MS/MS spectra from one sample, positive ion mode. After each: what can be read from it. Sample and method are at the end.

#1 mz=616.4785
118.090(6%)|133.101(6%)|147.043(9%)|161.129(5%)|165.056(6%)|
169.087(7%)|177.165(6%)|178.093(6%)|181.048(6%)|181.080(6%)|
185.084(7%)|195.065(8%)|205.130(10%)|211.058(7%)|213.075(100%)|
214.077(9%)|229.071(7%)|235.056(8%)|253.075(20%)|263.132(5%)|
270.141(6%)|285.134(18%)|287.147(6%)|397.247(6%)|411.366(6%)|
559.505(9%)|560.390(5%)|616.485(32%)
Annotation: Reads as siloxane background ion. This scan alone may not settle the call. tR 8.7 min.

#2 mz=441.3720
95.087(11%)|107.085(9%) [C8H11+]|109.102(12%) [C8H13+]|119.085(5%) [C9H11+]|121.102(11%) [C9H13+]|
123.118(8%)|133.101(5%) [C10H13+]|135.117(13%) [C10H15+]|137.132(6%) [C10H17+]|141.055(5%)|
147.116(6%) [C11H15+]|149.096(28%) [C10H13O+]|149.134(10%)|161.131(5%) [C12H17+]|163.148(7%) [C12H19+]|
175.150(6%)|177.165(6%)|189.164(9%) [C14H21+]|191.179(11%) [C14H23+]|203.176(6%)|
205.157(7%)|205.193(6%)|215.180(7%) [C16H23+]|233.191(9%) [C16H25O+]|235.169(7%) [C15H23O2+]|
287.236(18%) [C20H31O+]|423.359(11%)|441.371(100%) [precursor]
Annotation: Likely 11-oxo-alpha-amyrin, CC1CCC2(C)CCC3(C)C(=CC(=O)C4C5(C)CCC(O)C(C)(C)C5CCC43C)C2C1C or a close isomer (C30H48O2, [M+H]+). Likely class: Prenol lipids. tR 8.2 min.
Structure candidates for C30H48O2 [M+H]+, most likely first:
- 0.28 11-oxo-beta-amyrin, CC1(C)CCC2(C)CCC3(C)C(=CC(=O)C4C5(C)CCC(O)C(C)(C)C5CCC43C)C2C1
- 0.17 11-oxo-alpha-amyrin, CC1CCC2(C)CCC3(C)C(=CC(=O)C4C5(C)CCC(O)C(C)(C)C5CCC43C)C2C1C
- 0.55 something else

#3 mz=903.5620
121.102(8%)|358.202(5%) [C21H28NO4+]|418.222(7%) [C23H32NO6+]|478.245(6%)|496.255(4%)|
503.240(9%)|521.252(8%)|537.248(25%) [C32H33N4O4+]|538.256(38%)|539.263(15%) [C32H35N4O4+]|
540.259(5%)|565.242(30%) [C33H33N4O5+]|566.246(20%)|567.255(7%)|581.278(10%) [C34H37N4O5+]|
591.259(7%) [C35H35N4O5+]|606.252(12%)|607.254(24%) [C35H35N4O6+]|608.256(10%)|624.260(12%) [C35H36N4O7+•]|
625.266(100%) [C35H37N4O7+]|626.269(35%)|627.268(9%)|799.551(5%)|844.513(12%) [C54H70NO7+ (CH5N3 lost)]|
885.540(12%)|886.545(9%)|903.567(79%) [precursor]
Annotation: Likely formula C55H74N4O7 ([M+H]+, ion C55H75N4O7+). This scan alone may not settle the call. tR 8.2 min.

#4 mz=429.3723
95.086(10%) [C7H11+]|107.086(6%) [C8H11+]|109.102(6%) [C8H13+]|121.102(5%) [C9H13+]|131.085(5%) [C10H11+]|
133.101(7%) [C10H13+]|135.117(8%) [C10H15+]|145.101(8%) [C11H13+]|147.118(7%)|149.133(6%) [C11H17+]|
157.101(10%) [C12H13+]|159.117(12%) [C12H15+]|161.096(5%) [C11H13O+]|163.112(7%) [C11H15O+]|163.147(5%) [C12H19+]|
173.132(5%) [C13H17+]|175.111(23%) [C12H15O+]|177.127(5%) [C12H17O+]|187.148(5%) [C14H19+]|199.148(5%) [C15H19+]|
211.147(5%) [C16H19+]|229.157(5%) [C16H21O+]|253.195(6%)|271.205(6%) [C19H27O+]|393.351(13%) [C29H45+ (2 H2O lost)]|
411.362(32%) [C29H47O+ (H2O lost)]|412.364(9%)|429.372(100%) [precursor]
Annotation: [M+H]+ of C29H48O2; a weak lead is CCC(CCC(C)C1CCC2C3C(=O)C=C4CC(O)CCC4(C)C3CCC12C)C(C)C or something close to it. Likely class: Steroids and steroid derivatives. tR 8.6 min.
Structure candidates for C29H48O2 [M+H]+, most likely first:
- 0.35 CCC(CCC(C)C1CCC2C3C(=O)C=C4CC(O)CCC4(C)C3CCC12C)C(C)C
- 0.07 CCC(CCC(C)C1CCC2C3C(C=O)=C4CC(O)CCC4(C)C3CCC12C)C(C)C
- 0.05 Stigmastane-3,6-dione, CCC(CCC(C)C1CCC2C3CC(=O)C4CC(=O)CCC4(C)C3CCC12C)C(C)C
- 0.53 something else

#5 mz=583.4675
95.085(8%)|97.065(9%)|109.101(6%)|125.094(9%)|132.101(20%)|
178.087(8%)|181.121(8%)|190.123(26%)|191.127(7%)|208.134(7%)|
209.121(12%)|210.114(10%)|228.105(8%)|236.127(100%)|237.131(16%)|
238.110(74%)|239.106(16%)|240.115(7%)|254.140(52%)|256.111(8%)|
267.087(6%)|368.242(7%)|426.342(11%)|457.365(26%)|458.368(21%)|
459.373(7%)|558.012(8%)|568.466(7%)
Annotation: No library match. No formula scored well. Small ions: 109.101 C8H13+, 97.065 C6H9O+, 95.085 C7H11+. tR 8.4 min.

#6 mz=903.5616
377.317(15%) [C23H41N2O2+]|378.327(6%)|471.343(6%) [C25H47N2O6+]|472.359(5%) [C33H46NO+]|473.334(9%)|
473.355(10%)|474.393(11%) [C30H52NO3+]|479.351(8%) [C32H47O3+]|503.240(13%)|504.247(9%) [C29H34N3O5+]|
521.251(11%) [C31H37O7+]|522.257(6%) [C29H36N3O6+]|537.251(24%) [C32H33N4O4+]|538.256(40%)|539.255(15%)|
565.241(38%) [C33H33N4O5+]|566.244(14%)|581.277(16%) [C34H37N4O5+]|582.283(6%)|606.245(7%) [C37H36NO7+]|
607.256(18%) [C35H35N4O6+]|608.257(10%)|624.260(11%) [C35H36N4O7+•]|625.266(100%) [C35H37N4O7+]|626.267(45%)|
885.552(22%) [C55H73N4O6+ (H2O lost)]|886.554(11%)|903.559(63%) [precursor]
Annotation: Likely formula C55H74N4O7 ([M+H]+, ion C55H75N4O7+). This scan alone may not settle the call. tR 8.1 min.

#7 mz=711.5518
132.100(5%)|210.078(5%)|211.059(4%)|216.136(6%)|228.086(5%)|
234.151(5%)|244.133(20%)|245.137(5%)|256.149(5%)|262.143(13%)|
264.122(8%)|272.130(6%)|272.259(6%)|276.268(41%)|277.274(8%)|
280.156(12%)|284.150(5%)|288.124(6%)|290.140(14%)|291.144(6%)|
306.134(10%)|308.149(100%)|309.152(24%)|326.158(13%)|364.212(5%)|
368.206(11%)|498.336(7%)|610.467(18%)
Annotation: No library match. Formula candidates: C40H75N2O8+ 0.27. tR 8.8 min.

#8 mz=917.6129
149.060(4%) [C9H9O2+]|219.174(9%) [C15H23O+]|259.168(4%) [C17H23O2+]|267.122(5%) [C14H19O5+]|415.175(100%) [C23H27O7+]|
416.178(28%)|417.176(4%) [C19H29O10+]|471.238(85%) [C27H35O7+]|472.241(22%)|527.300(92%) [C31H43O7+]|
528.305(30%)|529.309(7%)|563.229(21%) [C32H35O9+]|564.230(7%)|581.241(22%) [C32H37O10+]|
582.241(9%)|583.363(8%) [C35H51O7+]|593.277(4%)|619.292(17%) [C36H43O9+]|620.293(6%)|
637.304(9%)|639.426(5%) [C39H59O7+]|675.353(14%) [C40H51O9+]|676.354(5%)|693.362(4%) [C40H53O10+]|
731.416(12%) [C44H59O9+]|732.422(6%)|901.549(8%)
Annotation: Tentatively CC(C)(C)c1cc(CCC(=O)OCC(CO)(COC(=O)CCc2cc(C(C)(C)C)c(O)c(C(C)(C)C)c2)COC(=O)CCc2cc(C(C)(C)C)c(O)c(C(C)(C)C)c2)cc(C(C)(C)C)c1O (C56H84O10, [M+H]+). This scan alone may not settle the call. tR 8.7 min.
Structure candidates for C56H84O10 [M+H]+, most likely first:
- 0.68 CC(C)(C)c1cc(CCC(=O)OCC(CO)(COC(=O)CCc2cc(C(C)(C)C)c(O)c(C(C)(C)C)c2)COC(=O)CCc2cc(C(C)(C)C)c(O)c(C(C)(C)C)c2)cc(C(C)(C)C)c1O
- 0.32 something else

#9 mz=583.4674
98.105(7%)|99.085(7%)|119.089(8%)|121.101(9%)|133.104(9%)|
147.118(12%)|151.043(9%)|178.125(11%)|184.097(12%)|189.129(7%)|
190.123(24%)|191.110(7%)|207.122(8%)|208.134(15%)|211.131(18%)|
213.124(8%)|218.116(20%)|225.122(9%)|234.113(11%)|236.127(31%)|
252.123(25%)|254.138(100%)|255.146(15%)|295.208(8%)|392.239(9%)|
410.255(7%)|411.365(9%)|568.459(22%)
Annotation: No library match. No formula scored well. Small ions: 121.101 C9H13+. tR 8.3 min.

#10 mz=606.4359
121.102(5%) [C9H13+]|149.096(7%) [C10H13O+]|177.090(8%) [C11H13O2+]|189.129(16%)|189.165(9%)|
190.122(13%) [C12H16NO+]|191.181(8%)|217.122(37%) [C14H17O2+]|218.124(5%)|234.148(8%) [C14H20NO2+]|
235.133(33%) [C14H19O3+]|258.148(58%) [C16H20NO2+]|259.152(9%)|276.160(100%) [C16H22NO3+]|277.164(18%)|
294.170(7%) [C16H24NO4+]|304.157(5%)|322.167(48%)|323.170(10%)|336.180(51%) [C18H26NO5+]|
337.185(7%)|364.177(11%)|382.185(9%) [C19H28NO7+]|434.293(30%)|435.299(9%)|
448.308(6%)|494.313(9%) [C27H44NO7+]|606.438(31%) [precursor]
Annotation: Ion formula probably C35H60NO7+. This scan alone may not settle the call. tR 8.5 min.

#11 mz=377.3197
107.087(4%)|121.102(3%)|135.116(4%)|142.079(6%)|149.133(9%) [C11H17+]|
155.085(4%)|157.101(100%) [C12H13+]|158.105(9%)|159.117(57%) [C12H15+]|160.119(4%)|
171.118(8%)|183.116(4%)|197.132(8%) [C15H17+]|209.132(3%)|211.146(5%)|
237.163(3%)|249.164(3%)|251.178(5%) [C19H23+]|252.184(5%)|253.194(4%)|
377.319(49%) [precursor]
Annotation: Ion formula probably C28H41+. tR 8.1 min.

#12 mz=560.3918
147.119(2%)|190.124(7%)|205.170(2%)|208.132(5%) [C12H18NO2+]|209.118(3%) [C12H17O3+]|
216.100(8%) [C11H15NNaO2+]|234.113(4%) [C13H16NO3+]|236.128(30%) [C13H18NO3+]|237.133(7%)|238.135(2%)|
254.138(9%) [C13H20NO4+]|255.150(2%)|260.128(3%) [C15H18NO3+]|276.119(5%) [C13H19NNaO4+]|278.139(3%) [C15H20NO4+]|
336.138(4%)|388.245(15%) [C21H35NNaO4+]|389.253(3%) [C21H36NNaO4+•]|448.268(25%) [C23H39NNaO6+]|449.275(7%) [C23H40NNaO6+•]|
500.369(17%) [C29H51NNaO4+ (C2H4O2 lost)]|501.373(10%)|521.364(4%)|557.383(4%)|557.437(3%)|
558.381(10%)|558.431(5%)|560.392(100%) [precursor]
Annotation: Likely formula C31H55NO6 ([M+Na]+, ion C31H55NNaO6+). tR 8.4 min.

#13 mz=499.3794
107.085(8%) [C8H11+]|123.118(5%)|133.103(8%)|135.082(9%)|135.115(9%)|
137.096(6%) [C9H13O+]|137.132(8%) [C10H17+]|147.117(9%) [C11H15+]|149.131(11%)|151.149(6%)|
163.109(5%)|163.147(6%)|173.134(9%)|175.151(7%)|177.164(6%) [C13H21+]|
183.118(6%)|189.162(7%)|191.179(10%) [C14H23+]|203.178(6%)|215.146(12%)|
283.206(5%) [C20H27O+]|421.347(100%) [C30H45O+ (C2H6O3 lost)]|422.349(20%)|439.353(39%)|440.364(9%)|
461.338(8%)|479.341(10%)|497.354(5%)
Annotation: Ion formula probably C32H51O4+. This scan alone may not settle the call. tR 8.3 min.

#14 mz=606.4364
121.101(9%) [C9H13+]|189.127(13%) [C13H17O+]|189.163(18%) [C14H21+]|190.121(9%)|191.179(14%) [C14H23+]|
203.179(10%) [C15H23+]|216.134(6%)|217.122(36%) [C14H17O2+]|234.150(7%)|235.132(27%) [C14H19O3+]|
245.114(6%)|258.147(54%)|259.151(9%)|269.228(9%)|276.159(100%) [C16H22NO3+]|
277.166(18%)|294.169(6%) [C16H24NO4+]|304.150(9%)|322.165(45%) [C17H24NO5+]|323.164(13%) [C21H23O3+]|
336.180(43%) [C18H26NO5+]|337.181(10%)|364.173(7%)|382.187(10%) [C19H28NO7+]|407.367(7%) [C30H47+]|
434.287(38%)|435.297(10%) [C25H41NO5+•]|606.435(15%) [precursor]
Annotation: Ion formula probably C35H60NO7+. This scan alone may not settle the call. tR 8.6 min.

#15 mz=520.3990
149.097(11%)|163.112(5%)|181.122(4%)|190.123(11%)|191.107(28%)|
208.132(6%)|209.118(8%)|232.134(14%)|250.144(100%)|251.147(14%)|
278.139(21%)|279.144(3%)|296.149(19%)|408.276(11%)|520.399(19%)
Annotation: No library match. Formula candidates: C31H54NO5+ 0.87. Under C31H54NO5+: main product ions: 408.276 C23H38NO5+, 296.149 C15H22NO5+, 278.139 C15H20NO4+, 250.144 C14H20NO3+, 232.134 C14H18NO2+, 209.118 C12H17O3+, 191.107 C12H15O2+, 190.123 C12H16NO+, 163.112 C11H15O+, 149.097 C10H13O+. tR 8.7 min.

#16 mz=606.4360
192.065(5%) [C10H10NO3+]|216.138(4%)|217.123(7%) [C14H17O2+]|235.132(3%)|258.148(5%) [C16H20NO2+]|
262.143(3%)|276.159(34%) [C16H22NO3+]|277.162(6%)|280.154(4%) [C15H22NO4+]|304.153(26%) [C17H22NO4+]|
305.156(4%)|322.164(100%) [C17H24NO5+]|323.168(19%)|388.284(5%) [C24H38NO3+]|434.289(17%) [C25H40NO5+]|
435.294(5%)|546.414(7%) [C33H56NO5+ (C2H4O2 lost)]|606.435(6%) [precursor]
Annotation: Ion formula probably C35H60NO7+. This scan alone may not settle the call. tR 8.7 min.

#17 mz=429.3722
95.085(7%) [C7H11+]|107.086(4%) [C8H11+]|109.101(6%) [C8H13+]|121.102(4%) [C9H13+]|133.101(5%) [C10H13+]|
135.117(7%) [C10H15+]|145.101(7%) [C11H13+]|147.117(7%) [C11H15+]|149.132(5%) [C11H17+]|157.101(9%) [C12H13+]|
159.116(10%) [C12H15+]|161.096(5%) [C11H13O+]|163.111(5%) [C11H15O+]|171.117(4%) [C13H15+]|173.132(6%) [C13H17+]|
175.111(19%) [C12H15O+]|189.127(4%) [C13H17O+]|201.127(4%) [C14H17O+]|211.147(4%) [C16H19+]|213.163(5%) [C16H21+]|
229.159(5%) [C16H21O+]|253.194(7%)|271.205(5%) [C19H27O+]|393.351(12%) [C29H45+ (2 H2O lost)]|394.354(4%)|
411.361(27%) [C29H47O+ (H2O lost)]|412.365(8%)|429.371(100%) [precursor]
Annotation: [M+H]+ of C29H48O2; a weak lead is CCC(CCC(C)C1CCC2C3C(=O)C=C4CC(O)CCC4(C)C3CCC12C)C(C)C or something close to it. Likely class: Steroids and steroid derivatives. tR 8.6 min.
Structure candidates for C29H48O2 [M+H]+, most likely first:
- 0.24 CCC(CCC(C)C1CCC2C3C(=O)C=C4CC(O)CCC4(C)C3CCC12C)C(C)C
- 0.10 6alpha-hydroxystigmast-4-en-3-one, CCC(CCC(C)C1CCC2C3CC(O)C4=CC(=O)CCC4(C)C3CCC12C)C(C)C
- 0.05 CCC(CCC(C)C1CCC2C3C(C=O)=C4CC(O)CCC4(C)C3CCC12C)C(C)C
- 0.61 something else

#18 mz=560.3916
151.076(4%) [C9H11O2+]|153.089(4%) [C7H14NaO2+]|177.088(11%) [C9H14NaO2+]|179.068(4%) [C8H12NaO3+]|181.120(17%) [C9H18NaO2+]|
193.119(10%)|197.080(9%)|199.097(3%) [C10H15O4+]|207.137(3%) [C13H19O2+]|208.127(5%)|
236.125(14%) [C11H19NNaO3+]|237.128(6%)|254.142(4%)|276.119(6%)|336.137(10%)|
388.247(4%) [C21H35NNaO4+]|446.253(9%) [C23H37NNaO6+]|447.279(3%)|448.268(39%) [C23H39NNaO6+]|449.264(8%)|
451.227(4%)|461.331(3%)|500.371(6%) [C29H51NNaO4+ (C2H4O2 lost)]|501.379(3%)|521.359(20%)|
522.360(9%)|558.376(10%)|560.391(100%) [precursor]
Annotation: Likely formula C31H55NO6 ([M+Na]+, ion C31H55NNaO6+). This scan alone may not settle the call. tR 8.3 min.

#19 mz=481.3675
109.102(4%) [C8H13+]|135.081(21%) [C9H11O+]|137.132(6%) [C10H17+]|159.081(7%) [C11H11O+]|161.097(10%)|
163.148(5%) [C12H19+]|173.095(7%) [C12H13O+]|175.110(13%)|177.164(4%) [C13H21+]|187.112(16%) [C13H15O+]|
189.128(29%) [C13H17O+]|199.111(5%) [C14H15O+]|201.128(100%) [C14H17O+]|202.130(15%)|207.210(4%) [C15H27+]|
215.143(19%) [C15H19O+]|217.159(5%) [C15H21O+]|219.138(69%) [C14H19O2+]|219.173(6%) [C15H23O+]|220.142(11%)|
229.160(4%)|233.155(7%)|257.191(21%) [C18H25O+]|261.149(5%) [C16H21O3+]|269.189(8%) [C19H25O+]|
353.283(30%) [C25H37O+]|354.287(10%)|421.347(12%) [C30H45O+ (C2H4O2 lost)]
Annotation: Ion formula probably C32H49O3+. tR 8.5 min.

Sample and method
Source: Atta texana
Acquired on: maXis
Method: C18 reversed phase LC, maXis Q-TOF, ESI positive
Extract: dichloromethane-methanol (2:1)
Material: fungus garden
Setting: fungus garden layer D
Data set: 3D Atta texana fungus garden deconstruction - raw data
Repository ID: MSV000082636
